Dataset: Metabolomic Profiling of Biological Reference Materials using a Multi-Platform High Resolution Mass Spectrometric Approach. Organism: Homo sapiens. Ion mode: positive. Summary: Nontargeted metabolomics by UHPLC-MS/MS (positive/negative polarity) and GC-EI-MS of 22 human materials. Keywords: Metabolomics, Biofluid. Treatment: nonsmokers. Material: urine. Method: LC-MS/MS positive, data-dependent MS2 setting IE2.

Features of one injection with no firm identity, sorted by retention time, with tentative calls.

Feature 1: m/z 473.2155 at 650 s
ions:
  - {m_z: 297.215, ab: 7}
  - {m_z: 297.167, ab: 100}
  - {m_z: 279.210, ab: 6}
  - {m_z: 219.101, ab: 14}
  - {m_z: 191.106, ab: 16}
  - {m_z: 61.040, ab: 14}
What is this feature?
Tentative composition C26H33O8+. Another ion of the same compound would help confirm this.

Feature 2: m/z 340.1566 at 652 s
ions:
  - {m_z: 340.155, ab: 93, assignment: "C17H26NO4S+ precursor"}
  - {m_z: 233.080, ab: 18, assignment: "C13H13O4+"}
  - {m_z: 191.070, ab: 18, assignment: "C11H11O3+"}
  - {m_z: 137.042, ab: 100, assignment: "C8H9S+"}
  - {m_z: 130.085, ab: 4}
  - {m_z: 126.091, ab: 6, assignment: "C7H12NO+"}
  - {m_z: 85.028, ab: 5, assignment: "C4H5O2+"}
  - {m_z: 60.081, ab: 15, assignment: "C3H10N+"}
What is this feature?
Likely formula C17H26NO4S ([M]+, ion C17H26NO4S+). Confidence 0.76.
Chance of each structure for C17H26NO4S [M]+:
  CSC(CC(=O)OC(CC(=O)O)C[N+](C)(C)C)c1ccccc1 (in silico): 16%
  none of these: 84%

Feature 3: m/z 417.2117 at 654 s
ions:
  - {m_z: 353.150, ab: 8}
  - {m_z: 241.179, ab: 25, assignment: "C14H25O3+"}
  - {m_z: 241.084, ab: 10}
  - {m_z: 223.169, ab: 100, assignment: "C14H23O2+"}
  - {m_z: 205.158, ab: 18, assignment: "C14H21O+"}
  - {m_z: 178.130, ab: 6}
  - {m_z: 137.096, ab: 3}
  - {m_z: 135.116, ab: 5, assignment: "C10H15+"}
  - {m_z: 125.096, ab: 6, assignment: "C8H13O+"}
  - {m_z: 85.028, ab: 5, assignment: "C4H5O2+"}
  - {m_z: 71.049, ab: 7, assignment: "C4H7O+"}
What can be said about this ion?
Tentative composition C20H33O9+. Confidence 0.56.

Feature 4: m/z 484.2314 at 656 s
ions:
  - {m_z: 484.229, ab: 12, assignment: "C27H34NO7+ precursor"}
  - {m_z: 445.385, ab: 5}
  - {m_z: 406.775, ab: 5}
  - {m_z: 354.023, ab: 4}
  - {m_z: 308.200, ab: 71, assignment: "C21H26NO+"}
  - {m_z: 308.163, ab: 6, assignment: "C20H22NO2+"}
  - {m_z: 304.055, ab: 4}
  - {m_z: 245.999, ab: 5}
  - {m_z: 205.103, ab: 6}
  - {m_z: 142.938, ab: 6}
  - {m_z: 141.070, ab: 100, assignment: "C11H9+"}
  - {m_z: 119.086, ab: 6, assignment: "C9H11+"}
  - {m_z: 92.081, ab: 9}
  - {m_z: 89.060, ab: 6}
What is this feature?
Tentatively CN(CC=CC#CC(C)(C)COC1OC(C(=O)O)C(O)C(O)C1O)Cc1cccc2ccccc12 or a related isomer (C27H33NO7, [M+H]+). Confidence 0.61.
Chance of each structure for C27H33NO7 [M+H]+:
  CN(CC=CC#CC(C)(C)COC1OC(C(=O)O)C(O)C(O)C1O)Cc1cccc2ccccc12: 61%
  none of these: 39%

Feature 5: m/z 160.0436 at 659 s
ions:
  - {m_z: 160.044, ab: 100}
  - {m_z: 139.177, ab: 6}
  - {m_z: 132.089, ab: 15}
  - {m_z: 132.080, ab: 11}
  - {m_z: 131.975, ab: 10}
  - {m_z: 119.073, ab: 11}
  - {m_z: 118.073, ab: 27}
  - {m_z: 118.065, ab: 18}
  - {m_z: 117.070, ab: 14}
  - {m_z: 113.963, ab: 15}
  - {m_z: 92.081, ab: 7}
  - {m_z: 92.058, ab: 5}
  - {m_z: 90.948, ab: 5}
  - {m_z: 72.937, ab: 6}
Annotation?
Unknown.

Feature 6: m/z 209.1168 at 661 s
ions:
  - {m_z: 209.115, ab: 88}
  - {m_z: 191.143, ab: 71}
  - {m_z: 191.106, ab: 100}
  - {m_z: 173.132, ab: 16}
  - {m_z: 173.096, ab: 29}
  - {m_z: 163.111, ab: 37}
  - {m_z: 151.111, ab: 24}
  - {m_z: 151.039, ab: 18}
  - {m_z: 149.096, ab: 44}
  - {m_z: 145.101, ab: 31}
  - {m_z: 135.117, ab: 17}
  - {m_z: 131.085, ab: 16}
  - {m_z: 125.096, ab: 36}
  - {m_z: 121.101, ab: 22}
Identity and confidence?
Losses from the precursor: H2O to 191.106, CH2O2 to 163.111, C2H4O2 to 149.096, CH2O2 + H2O to 145.101. Fragments with one fitting formula: 163.111 C11H15O+, 151.111 C10H15O+, 149.096 C10H13O+, 145.101 C11H13+, 135.117 C10H15+, 131.085 C10H11+, 125.096 C8H13O+, 121.101 C9H13+.

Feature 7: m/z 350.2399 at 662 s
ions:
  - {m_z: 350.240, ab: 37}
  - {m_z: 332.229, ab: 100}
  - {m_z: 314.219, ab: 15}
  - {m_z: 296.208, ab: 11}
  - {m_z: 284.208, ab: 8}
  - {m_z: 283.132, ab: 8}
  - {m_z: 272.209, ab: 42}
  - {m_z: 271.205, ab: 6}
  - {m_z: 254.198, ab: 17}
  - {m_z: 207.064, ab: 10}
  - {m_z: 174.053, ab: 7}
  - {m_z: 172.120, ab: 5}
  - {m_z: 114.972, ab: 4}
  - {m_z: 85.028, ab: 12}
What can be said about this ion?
Tentative composition C21H33O4+. What was isolated is the M+1 isotope of that ion.

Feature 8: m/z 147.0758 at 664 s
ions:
  - {m_z: 147.080, ab: 14}
  - {m_z: 130.050, ab: 100, assignment: "C5H8NO3+"}
  - {m_z: 124.015, ab: 8}
  - {m_z: 123.964, ab: 5}
  - {m_z: 119.085, ab: 21}
  - {m_z: 105.070, ab: 20}
  - {m_z: 102.055, ab: 4}
  - {m_z: 101.071, ab: 7, assignment: "C4H9N2O+"}
  - {m_z: 91.054, ab: 15}
  - {m_z: 84.044, ab: 89, assignment: "C4H6NO+"}
Best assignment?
Tentatively Glutamine, NC(=O)CCC(N)C(=O)O (C5H10N2O3, [M+H]+). Confidence 0.68.
Chance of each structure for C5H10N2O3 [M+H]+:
  Glutamine, NC(=O)CCC(N)C(=O)O: 68%
  none of these: 32%
